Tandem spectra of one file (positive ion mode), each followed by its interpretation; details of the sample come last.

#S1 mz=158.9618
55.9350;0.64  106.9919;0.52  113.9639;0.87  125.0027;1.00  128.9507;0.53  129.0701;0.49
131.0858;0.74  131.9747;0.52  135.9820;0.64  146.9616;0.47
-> Reads as iron adduct ion (FeC3H5NO3+). Elutes at 4.1 min.

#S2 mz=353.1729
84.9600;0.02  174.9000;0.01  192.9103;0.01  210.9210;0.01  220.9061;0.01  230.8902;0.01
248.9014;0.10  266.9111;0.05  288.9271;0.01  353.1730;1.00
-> Tentative composition C20H26NaO4+. A better scan would help confirm this. Elutes at 4.2 min.

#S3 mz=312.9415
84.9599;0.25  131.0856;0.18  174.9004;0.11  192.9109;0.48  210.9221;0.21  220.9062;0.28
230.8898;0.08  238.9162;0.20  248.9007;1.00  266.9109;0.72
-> Likely inorganic or metal-containing ion. Elutes at 4.2 min.

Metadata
Source: Homo sapiens
MS platform: Q Exactive
This injection: method: C18 positive ESI, Q Exactive
Dataset: Amerindians UrbanizationGradient
Keywords: feces, urine, skin, urban
